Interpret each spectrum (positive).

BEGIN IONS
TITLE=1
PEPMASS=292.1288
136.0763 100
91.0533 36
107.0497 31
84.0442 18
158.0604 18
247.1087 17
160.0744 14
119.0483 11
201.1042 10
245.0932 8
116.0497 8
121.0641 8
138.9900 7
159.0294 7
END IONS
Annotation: Tentative composition C14H18N3O4+. Estimated probability 0.63. Elutes at 4.4 min.
Peak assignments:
- m/z 84.0442 C4H6NO+
- m/z 91.0533 C7H7+
- m/z 107.0497 C7H7O+
- m/z 116.0497 C8H6N+
- m/z 119.0483 C8H7O+
- m/z 121.0641 C8H9O+
- m/z 136.0763 C8H10NO+
- m/z 158.0604 C10H8NO+
- m/z 245.0932 C13H13N2O3+ (CH5NO lost)
- m/z 247.1087 C13H15N2O3+ (CH3NO lost)

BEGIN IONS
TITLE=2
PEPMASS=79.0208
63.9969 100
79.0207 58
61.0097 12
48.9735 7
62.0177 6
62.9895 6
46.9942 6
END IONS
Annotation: [M+H]+ of C2H6OS, probably Dimethyl sulfoxide, C[S+](C)[O-]. Estimated probability 0.78. Elutes at 4.4 min.
Peak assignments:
- m/z 46.9942 CH3S+ (CH4O lost)
- m/z 48.9735 HOS+ (C2H6 lost)
- m/z 62.9895 CH3OS+ (CH4 lost)
- m/z 79.0207 C2H7OS+ precursor
Ranked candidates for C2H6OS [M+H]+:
- Dimethyl sulfoxide, C[S+](C)[O-], p=0.78
- none of these, p=0.22

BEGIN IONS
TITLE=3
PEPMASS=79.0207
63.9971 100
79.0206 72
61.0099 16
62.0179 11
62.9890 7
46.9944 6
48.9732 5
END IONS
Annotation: [M+H]+ of C2H6OS, probably Dimethyl sulfoxide, C[S+](C)[O-]. Estimated probability 0.78. Elutes at 4.5 min.
Peak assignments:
- m/z 46.9944 CH3S+ (CH4O lost)
- m/z 61.0099 C2H5S+ (H2O lost)
- m/z 62.9890 CH3OS+ (CH4 lost)
- m/z 79.0206 C2H7OS+ precursor
Ranked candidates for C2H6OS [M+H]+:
- Dimethyl sulfoxide, C[S+](C)[O-], p=0.78
- none of these, p=0.22

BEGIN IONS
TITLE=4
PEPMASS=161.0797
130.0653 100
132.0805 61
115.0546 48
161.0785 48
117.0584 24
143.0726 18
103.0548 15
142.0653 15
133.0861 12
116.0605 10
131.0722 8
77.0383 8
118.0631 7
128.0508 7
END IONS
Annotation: Formula: undetermined. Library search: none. Elutes at 4.5 min.

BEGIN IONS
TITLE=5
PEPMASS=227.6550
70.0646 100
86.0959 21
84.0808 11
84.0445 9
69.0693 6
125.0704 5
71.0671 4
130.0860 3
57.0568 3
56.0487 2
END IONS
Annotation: Formula: undetermined. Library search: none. Elutes at 4.5 min.

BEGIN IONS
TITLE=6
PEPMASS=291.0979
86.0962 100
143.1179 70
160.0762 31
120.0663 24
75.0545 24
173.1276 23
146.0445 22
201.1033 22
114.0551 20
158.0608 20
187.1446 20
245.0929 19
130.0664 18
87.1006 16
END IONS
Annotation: Tentative composition C14H15N2O5+. This scan alone may not settle the call. Elutes at 4.6 min.

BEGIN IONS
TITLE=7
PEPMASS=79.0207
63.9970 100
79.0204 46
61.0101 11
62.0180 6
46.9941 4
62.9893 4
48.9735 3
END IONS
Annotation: [M+H]+ of C2H6OS, probably Dimethyl sulfoxide, C[S+](C)[O-]. Estimated probability 0.78. Elutes at 4.7 min.
Peak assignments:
- m/z 46.9941 CH3S+ (CH4O lost)
- m/z 61.0101 C2H5S+ (H2O lost)
- m/z 79.0204 C2H7OS+ precursor
Ranked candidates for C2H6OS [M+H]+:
- Dimethyl sulfoxide, C[S+](C)[O-], p=0.78
- none of these, p=0.22

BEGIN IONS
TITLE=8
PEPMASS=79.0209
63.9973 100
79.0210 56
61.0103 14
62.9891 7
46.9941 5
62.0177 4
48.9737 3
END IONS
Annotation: [M+H]+ of C2H6OS, probably Dimethyl sulfoxide, C[S+](C)[O-]. Estimated probability 0.78. Elutes at 4.7 min.
Peak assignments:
- m/z 46.9941 CH3S+ (CH4O lost)
- m/z 61.0103 C2H5S+ (H2O lost)
- m/z 62.9891 CH3OS+ (CH4 lost)
- m/z 79.0210 C2H7OS+ precursor
Ranked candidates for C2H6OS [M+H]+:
- Dimethyl sulfoxide, C[S+](C)[O-], p=0.78
- none of these, p=0.22

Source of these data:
Source: Pseudomonas aeruginosa
Acquired on: timsTOF Pro
Preparation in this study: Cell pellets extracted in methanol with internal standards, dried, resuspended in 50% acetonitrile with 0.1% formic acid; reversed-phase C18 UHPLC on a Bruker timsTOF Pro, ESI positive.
This injection: method: reversed-phase C18 LC-MS, ESI positive, timsTOF Pro; time: grown to OD600 about 2; material: bacterial cell pellet; extract: methanol; medium: LB medium; strain: isolate F1764
Title: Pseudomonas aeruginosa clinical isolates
